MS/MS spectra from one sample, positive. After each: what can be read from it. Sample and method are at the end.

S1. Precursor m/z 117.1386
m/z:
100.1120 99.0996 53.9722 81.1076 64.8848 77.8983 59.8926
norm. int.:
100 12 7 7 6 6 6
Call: Low-mass fragments fit 100.1120 C6H14N+. Observed at 2611 s.

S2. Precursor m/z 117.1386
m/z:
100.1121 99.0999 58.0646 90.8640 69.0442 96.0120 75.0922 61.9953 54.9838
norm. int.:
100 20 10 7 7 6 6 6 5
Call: Low-mass fragments fit 100.1121 C6H14N+, 75.0922 C3H11N2+, 58.0646 C3H8N+. Observed at 2528 s.

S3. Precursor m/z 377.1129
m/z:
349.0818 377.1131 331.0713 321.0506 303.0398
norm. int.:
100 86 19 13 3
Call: No confident match or formula. Observed at 2538 s.

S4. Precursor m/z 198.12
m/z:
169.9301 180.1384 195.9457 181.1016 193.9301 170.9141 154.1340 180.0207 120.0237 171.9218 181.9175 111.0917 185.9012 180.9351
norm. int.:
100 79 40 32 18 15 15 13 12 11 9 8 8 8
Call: Unknown. Observed at 2616 s.

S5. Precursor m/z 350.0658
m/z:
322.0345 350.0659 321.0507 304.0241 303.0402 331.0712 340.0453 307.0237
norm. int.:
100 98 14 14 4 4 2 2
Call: Unassigned. Observed at 2576 s.

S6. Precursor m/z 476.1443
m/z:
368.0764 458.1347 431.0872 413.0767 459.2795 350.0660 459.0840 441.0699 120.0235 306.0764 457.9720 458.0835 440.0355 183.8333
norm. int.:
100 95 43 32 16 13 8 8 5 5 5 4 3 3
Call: Not annotated. Observed at 2591 s.

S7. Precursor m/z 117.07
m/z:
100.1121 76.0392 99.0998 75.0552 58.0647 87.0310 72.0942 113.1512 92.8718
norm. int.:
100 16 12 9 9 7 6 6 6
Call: No annotation. Observed at 2533 s.

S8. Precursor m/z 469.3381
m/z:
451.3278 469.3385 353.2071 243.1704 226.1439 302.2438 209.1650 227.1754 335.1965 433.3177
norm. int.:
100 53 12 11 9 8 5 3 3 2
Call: Not annotated. Observed at 2601 s.

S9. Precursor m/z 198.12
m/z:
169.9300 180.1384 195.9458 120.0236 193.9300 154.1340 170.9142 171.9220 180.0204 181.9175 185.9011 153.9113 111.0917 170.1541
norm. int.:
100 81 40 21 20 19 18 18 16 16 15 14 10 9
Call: No confident match or formula. Observed at 2558 s.

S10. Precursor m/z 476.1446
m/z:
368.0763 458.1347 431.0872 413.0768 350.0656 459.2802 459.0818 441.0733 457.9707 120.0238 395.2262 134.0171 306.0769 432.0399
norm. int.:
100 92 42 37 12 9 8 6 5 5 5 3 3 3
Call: No annotation. Observed at 2624 s.

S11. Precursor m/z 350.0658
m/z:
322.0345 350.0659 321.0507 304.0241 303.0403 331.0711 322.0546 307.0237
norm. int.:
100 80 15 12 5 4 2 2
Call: Unassigned. Observed at 2541 s.

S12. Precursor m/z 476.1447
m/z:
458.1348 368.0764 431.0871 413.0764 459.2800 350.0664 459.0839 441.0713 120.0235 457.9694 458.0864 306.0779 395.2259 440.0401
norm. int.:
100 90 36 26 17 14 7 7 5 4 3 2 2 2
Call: Unassigned. Observed at 2555 s.

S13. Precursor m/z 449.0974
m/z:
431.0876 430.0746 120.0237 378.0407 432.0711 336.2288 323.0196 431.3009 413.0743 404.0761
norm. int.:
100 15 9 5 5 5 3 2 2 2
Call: Unknown. Observed at 2562 s.

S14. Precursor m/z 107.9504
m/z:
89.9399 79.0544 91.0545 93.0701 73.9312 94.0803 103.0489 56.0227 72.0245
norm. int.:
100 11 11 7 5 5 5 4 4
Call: Unassigned. Observed at 2514 s.

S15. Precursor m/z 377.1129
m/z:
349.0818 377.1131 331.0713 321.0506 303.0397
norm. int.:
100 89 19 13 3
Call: No confident match or formula. Observed at 2571 s.

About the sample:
Source given for the study: environmental samples
Mass spectrometer: LTQ Orbitrap Velos Pro
Preparation in this study: Filtered stream water, nano-HPLC on in-house C18 column (ACN/water/formic acid gradient), LTQ Orbitrap Velos Pro, positive ESI, data-dependent top 5 CID MS2.
Setting: Alex Branch stream
Health: hydraulic fracturing impacted
Material: stream water
Time: day 14
Treatment: DBNPA biocide
Microcosm type: abiotic
Project: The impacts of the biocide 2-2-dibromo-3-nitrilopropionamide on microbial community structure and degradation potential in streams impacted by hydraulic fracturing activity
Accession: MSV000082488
